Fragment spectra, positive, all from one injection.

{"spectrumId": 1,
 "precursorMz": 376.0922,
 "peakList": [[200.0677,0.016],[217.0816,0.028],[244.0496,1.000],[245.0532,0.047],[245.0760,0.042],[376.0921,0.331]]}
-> Likely formula C12H17N5O7S ([M+H]+, ion C12H18N5O7S+). Another ion of the same compound would help confirm this. (p = 0.80). Collision energy 20.

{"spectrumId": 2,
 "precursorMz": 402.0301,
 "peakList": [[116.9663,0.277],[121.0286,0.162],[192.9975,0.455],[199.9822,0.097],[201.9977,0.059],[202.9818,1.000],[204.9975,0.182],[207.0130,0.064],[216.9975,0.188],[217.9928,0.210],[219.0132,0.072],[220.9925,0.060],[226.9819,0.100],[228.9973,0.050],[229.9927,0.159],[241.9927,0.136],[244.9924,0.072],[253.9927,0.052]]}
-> Tentative formulas, best first: C14H17BrN3O6+ (93% of fragment height). Top candidate: [M+H]+ of C14H16BrN3O6. Assuming C14H17BrN3O6+: assigned ions: 253.9927 C9H9BrN3O+, 244.9924 C8H10BrN2O2+, 241.9927 C8H9BrN3O+, 229.9927 C7H9BrN3O+, 228.9973 C8H10BrN2O+, 226.9819 C8H8BrN2O+, 220.9925 C6H10BrN2O2+, 219.0132 C7H12BrN2O+, 217.9928 C6H9BrN3O+, 216.9975 C7H10BrN2O+, 207.0130 C6H12BrN2O+, 204.9975 C6H10BrN2O+, 202.9818 C6H8BrN2O+, 201.9977 C6H9BrN3+, 199.9822 C6H7BrN3+, 192.9975 C5H10BrN2O+, 121.0286 C7H5O2+. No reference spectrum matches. Collision energy 80.

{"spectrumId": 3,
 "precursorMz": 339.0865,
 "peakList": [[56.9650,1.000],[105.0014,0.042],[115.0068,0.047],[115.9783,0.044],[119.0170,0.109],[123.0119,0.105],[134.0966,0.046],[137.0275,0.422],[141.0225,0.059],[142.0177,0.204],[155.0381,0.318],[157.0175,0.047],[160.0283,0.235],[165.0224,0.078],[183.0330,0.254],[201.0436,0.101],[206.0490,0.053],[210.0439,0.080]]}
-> Reads as calcium adduct ion (CaC13H19N2O6+). (p = 0.52). Collision energy 80.

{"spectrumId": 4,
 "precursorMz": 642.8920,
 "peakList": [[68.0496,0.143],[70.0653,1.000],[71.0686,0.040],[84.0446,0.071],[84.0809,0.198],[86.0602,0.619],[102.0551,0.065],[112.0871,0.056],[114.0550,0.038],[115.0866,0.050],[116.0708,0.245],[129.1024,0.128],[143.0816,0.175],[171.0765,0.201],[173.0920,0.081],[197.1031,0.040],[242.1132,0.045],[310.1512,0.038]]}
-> Small ions: 173.0920 C7H13N2O3+, 171.0765 C7H11N2O3+, 143.0816 C6H11N2O2+, 129.1024 C6H13N2O+, 116.0708 C5H10NO2+, 115.0866 C5H11N2O+, 112.0871 C5H10N3+, 102.0551 C4H8NO2+, 86.0602 C4H8NO+, 84.0809 C5H10N+, 84.0446 C4H6NO+, 70.0653 C4H8N+, 68.0496 C4H6N+. No formula scored well. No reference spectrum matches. Collision energy 60.

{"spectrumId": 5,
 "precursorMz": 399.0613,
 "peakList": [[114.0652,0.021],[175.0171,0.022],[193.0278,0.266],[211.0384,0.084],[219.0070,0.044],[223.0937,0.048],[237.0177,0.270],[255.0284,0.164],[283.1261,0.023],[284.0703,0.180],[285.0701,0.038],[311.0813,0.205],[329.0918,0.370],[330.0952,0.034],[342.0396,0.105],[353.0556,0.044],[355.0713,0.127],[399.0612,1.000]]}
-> Neutral losses: CO2 to 355.0713, CH2O2 to 353.0556. No formula scored well. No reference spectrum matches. Collision energy 20.

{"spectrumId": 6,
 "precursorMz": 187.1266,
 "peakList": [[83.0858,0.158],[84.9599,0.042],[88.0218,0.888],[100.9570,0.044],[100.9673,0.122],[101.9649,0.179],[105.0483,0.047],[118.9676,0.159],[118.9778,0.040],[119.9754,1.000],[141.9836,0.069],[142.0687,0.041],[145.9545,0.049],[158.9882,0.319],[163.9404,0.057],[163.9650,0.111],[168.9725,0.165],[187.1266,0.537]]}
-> Ion formula probably C9H19N2S+. This spectrum alone may not be enough to confirm it. Collision energy 20.

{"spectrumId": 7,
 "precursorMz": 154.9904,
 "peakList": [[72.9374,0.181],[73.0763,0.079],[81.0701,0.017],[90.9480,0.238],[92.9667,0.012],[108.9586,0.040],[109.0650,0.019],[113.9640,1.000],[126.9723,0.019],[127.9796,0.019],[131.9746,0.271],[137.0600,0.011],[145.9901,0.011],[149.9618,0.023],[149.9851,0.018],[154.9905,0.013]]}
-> Likely inorganic or metal-containing ion. (p = 0.80). Collision energy 20.

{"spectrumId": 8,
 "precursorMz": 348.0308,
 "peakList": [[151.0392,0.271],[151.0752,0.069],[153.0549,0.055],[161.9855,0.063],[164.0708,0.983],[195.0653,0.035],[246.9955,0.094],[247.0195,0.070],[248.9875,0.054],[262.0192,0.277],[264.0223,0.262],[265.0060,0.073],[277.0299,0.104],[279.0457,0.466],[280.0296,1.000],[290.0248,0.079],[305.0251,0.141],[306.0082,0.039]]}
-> Reads as calcium adduct ion (CaC15H15NO4Cl+). (p = 0.51). Collision energy 30.

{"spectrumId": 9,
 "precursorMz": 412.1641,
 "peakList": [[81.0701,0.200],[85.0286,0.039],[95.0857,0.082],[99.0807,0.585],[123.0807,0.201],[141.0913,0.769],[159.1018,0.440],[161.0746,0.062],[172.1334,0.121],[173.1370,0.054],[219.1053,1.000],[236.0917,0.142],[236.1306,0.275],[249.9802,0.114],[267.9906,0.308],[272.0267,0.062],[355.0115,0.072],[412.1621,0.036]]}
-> Small ions: 172.1334 C9H18NO2+, 159.1018 C8H15O3+, 141.0913 C8H13O2+, 123.0807 C8H11O+, 99.0807 C6H11O+, 95.0857 C7H11+, 81.0701 C6H9+. No formula scored well. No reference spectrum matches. Collision energy 30.

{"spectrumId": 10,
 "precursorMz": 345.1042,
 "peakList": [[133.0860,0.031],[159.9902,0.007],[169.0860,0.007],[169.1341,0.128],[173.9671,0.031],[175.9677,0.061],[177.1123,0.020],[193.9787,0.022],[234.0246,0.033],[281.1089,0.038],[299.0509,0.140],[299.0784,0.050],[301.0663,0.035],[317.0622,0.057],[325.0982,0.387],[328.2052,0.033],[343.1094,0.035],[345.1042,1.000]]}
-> Neutral losses: HF to 325.0982. Small ions: 133.0860 C6H13O3+. No formula scored well. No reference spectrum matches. Collision energy 20.

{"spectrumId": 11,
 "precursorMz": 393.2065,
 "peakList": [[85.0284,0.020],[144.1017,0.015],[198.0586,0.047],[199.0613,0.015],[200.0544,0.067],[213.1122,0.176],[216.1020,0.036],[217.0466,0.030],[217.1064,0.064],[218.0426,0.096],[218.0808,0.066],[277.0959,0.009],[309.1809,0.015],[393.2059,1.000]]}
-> Small ions: 144.1017 C7H14NO2+, 85.0284 C4H5O2+. No formula scored well. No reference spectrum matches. Collision energy 20.

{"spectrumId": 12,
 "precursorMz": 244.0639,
 "peakList": [[109.0286,0.726,"C6H5O2+"],[123.0806,0.105,"C8H11O+"],[127.0213,0.065,"C6H7OS+"],[144.9916,0.017],[155.0163,0.417,"C7H7O2S+"],[159.0089,0.038],[171.9718,0.030],[177.0194,0.019],[178.2275,0.013],[184.0283,0.212],[198.0581,0.032],[202.0389,0.268],[202.9987,0.073],[221.0100,0.059],[226.1077,0.040],[226.1803,0.141],[227.0374,1.000,"C10H11O4S+"],[244.0648,0.144,"C10H14NO4S+ (precursor)"]]}
-> Ion formula probably C10H14NO4S+. (p = 0.55). Collision energy 15.

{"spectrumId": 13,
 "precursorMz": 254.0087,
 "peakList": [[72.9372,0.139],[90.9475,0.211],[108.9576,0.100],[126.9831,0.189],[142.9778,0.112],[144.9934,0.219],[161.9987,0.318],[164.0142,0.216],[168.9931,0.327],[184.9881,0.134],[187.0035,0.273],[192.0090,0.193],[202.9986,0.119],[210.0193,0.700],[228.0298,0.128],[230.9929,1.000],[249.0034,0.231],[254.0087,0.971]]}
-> Reads as iron adduct ion (FeC9H12NO4+). (p = 0.93). Collision energy 10.

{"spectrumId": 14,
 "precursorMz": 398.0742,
 "peakList": [[169.1322,0.011],[221.0780,0.015],[222.0732,0.011],[223.0926,0.010],[266.0310,1.000,"C6H13NNaO7S+"],[267.0344,0.038],[398.0741,0.129,"C12H17N5NaO7S+ (precursor)"]]}
-> Tentatively O=S(=O)(O)CCNc1ncnc2c1ncn2C1OC(CO)C(O)C1O (C12H17N5O7S, [M+Na]+). (p = 0.54). Collision energy 20.
Possible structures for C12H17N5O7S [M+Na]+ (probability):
  O=S(=O)(O)CCNc1ncnc2c1ncn2C1OC(CO)C(O)C1O, p=54%
  none of these, p=46%

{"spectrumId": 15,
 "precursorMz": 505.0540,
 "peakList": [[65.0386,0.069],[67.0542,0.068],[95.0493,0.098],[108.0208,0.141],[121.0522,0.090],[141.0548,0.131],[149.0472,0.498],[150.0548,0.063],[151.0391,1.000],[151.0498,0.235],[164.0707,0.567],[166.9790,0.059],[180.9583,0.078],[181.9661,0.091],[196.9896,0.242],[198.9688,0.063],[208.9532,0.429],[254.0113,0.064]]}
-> Small ions: 150.0548 C8H8NO2+, 141.0548 C7H9O3+, 95.0493 C6H7O+, 67.0542 C5H7+, 65.0386 C5H5+. No formula scored well. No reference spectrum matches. Collision energy 80.

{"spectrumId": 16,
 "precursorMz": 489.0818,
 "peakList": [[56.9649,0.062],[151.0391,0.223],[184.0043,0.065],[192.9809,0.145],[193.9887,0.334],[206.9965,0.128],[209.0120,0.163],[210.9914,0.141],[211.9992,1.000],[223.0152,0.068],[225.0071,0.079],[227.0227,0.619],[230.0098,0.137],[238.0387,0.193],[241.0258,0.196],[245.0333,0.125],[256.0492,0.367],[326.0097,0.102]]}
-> Tentative formulas, best first: C18H21N2O12S+ (97% of fragment height). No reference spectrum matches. Collision energy 60.

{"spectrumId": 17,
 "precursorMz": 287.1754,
 "peakList": [[106.0861,0.506,"C4H12NO2+"],[107.0894,0.012],[182.0963,0.027,"C13H12N+"],[211.1076,0.010],[226.1226,0.065,"C15H16NO+"],[227.1262,0.006],[246.0206,0.005],[263.9624,0.008],[264.8730,0.010],[269.1499,0.012],[287.1756,1.000,"C17H23N2O2+ (precursor)"]]}
-> Likely formula C17H22N2O2 ([M+H]+, ion C17H23N2O2+). (p = 0.72). Collision energy 10.
Possible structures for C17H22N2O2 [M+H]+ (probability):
  CC(OCC[N+](C)(C)[O-])(c1ccccc1)c1ccccn1, p=48%
  none of these, p=52%

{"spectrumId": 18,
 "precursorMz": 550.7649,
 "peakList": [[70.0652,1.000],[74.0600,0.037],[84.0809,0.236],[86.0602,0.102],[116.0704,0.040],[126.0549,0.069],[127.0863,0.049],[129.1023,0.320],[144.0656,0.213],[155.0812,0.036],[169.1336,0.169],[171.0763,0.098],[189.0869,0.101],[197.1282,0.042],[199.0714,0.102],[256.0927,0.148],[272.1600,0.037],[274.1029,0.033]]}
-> Small ions: 171.0763 C7H11N2O3+, 169.1336 C9H17N2O+, 144.0656 C6H10NO3+, 129.1023 C6H13N2O+, 126.0549 C6H8NO2+, 86.0602 C4H8NO+, 84.0809 C5H10N+, 70.0652 C4H8N+. No formula scored well. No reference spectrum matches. Collision energy 50.

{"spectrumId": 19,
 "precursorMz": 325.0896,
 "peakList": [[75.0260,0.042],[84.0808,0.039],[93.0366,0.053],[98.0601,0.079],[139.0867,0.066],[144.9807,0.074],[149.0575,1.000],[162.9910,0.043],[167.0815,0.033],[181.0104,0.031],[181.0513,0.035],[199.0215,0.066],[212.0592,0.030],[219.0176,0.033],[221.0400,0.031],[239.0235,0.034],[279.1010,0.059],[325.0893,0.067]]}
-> Neutral losses: C6H8O6 to 149.0575. Small ions: 139.0867 C7H11N2O+, 98.0601 C5H8NO+. Tentative formulas, best first: C11H13N6O6+ (55% of fragment height). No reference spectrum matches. Collision energy 30.

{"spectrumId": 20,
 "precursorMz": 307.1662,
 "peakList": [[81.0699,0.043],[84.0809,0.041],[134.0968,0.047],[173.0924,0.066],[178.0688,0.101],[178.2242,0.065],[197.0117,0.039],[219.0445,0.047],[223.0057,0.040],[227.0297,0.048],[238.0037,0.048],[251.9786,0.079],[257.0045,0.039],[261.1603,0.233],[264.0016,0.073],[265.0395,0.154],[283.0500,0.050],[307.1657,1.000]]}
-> Ion formula probably C16H23N2O4+. Another ion of the same compound would help confirm this. Collision energy 30.

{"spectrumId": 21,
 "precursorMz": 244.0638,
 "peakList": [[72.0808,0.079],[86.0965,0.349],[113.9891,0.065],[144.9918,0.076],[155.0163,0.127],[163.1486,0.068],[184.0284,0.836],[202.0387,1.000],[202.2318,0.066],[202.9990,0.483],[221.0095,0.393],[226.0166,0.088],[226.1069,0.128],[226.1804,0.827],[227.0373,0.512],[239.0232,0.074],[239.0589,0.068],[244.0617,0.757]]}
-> Neutral losses: NH3 to 227.0373. Small ions: 86.0965 C5H12N+, 72.0808 C4H10N+. No formula scored well. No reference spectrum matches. Collision energy 10.

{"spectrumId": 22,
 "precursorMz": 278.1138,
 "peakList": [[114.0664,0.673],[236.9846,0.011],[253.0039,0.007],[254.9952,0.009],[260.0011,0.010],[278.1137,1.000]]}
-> Small ions: 114.0664 C4H8N3O+. Tentative formulas, best first: C13H16N3O4+ (68% of fragment height). Top candidate: [M+H]+ of C13H15N3O4. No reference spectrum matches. Collision energy 10.

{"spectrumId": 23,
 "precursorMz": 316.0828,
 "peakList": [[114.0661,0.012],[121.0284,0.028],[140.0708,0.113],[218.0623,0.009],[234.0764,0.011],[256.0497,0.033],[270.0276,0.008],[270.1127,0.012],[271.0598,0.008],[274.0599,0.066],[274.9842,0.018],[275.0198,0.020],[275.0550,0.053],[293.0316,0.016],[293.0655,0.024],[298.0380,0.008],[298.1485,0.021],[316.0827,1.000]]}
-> Small ions: 114.0661 C4H8N3O+. No formula scored well. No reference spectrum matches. Collision energy 10.

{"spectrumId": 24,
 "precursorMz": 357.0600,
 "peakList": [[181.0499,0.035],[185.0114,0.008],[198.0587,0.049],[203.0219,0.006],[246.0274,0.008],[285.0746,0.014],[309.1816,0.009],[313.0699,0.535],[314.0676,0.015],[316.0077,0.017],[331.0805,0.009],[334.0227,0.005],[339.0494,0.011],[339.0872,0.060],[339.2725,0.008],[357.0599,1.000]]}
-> Ion formula probably C11H21N2O5S3+. This scan alone may not settle the call. Collision energy 10.

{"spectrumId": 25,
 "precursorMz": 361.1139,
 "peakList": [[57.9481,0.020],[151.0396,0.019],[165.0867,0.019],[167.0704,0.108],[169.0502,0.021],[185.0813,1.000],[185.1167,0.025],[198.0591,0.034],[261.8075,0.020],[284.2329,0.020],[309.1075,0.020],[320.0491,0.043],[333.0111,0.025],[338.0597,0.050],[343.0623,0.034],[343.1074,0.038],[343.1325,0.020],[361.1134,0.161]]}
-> Neutral losses: C6H8O6 to 185.0813. Tentative formulas, best first: C15H21O10+ (39% of fragment height). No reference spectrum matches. Collision energy 10.

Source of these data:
Species named by the depositors: Homo sapiens
Data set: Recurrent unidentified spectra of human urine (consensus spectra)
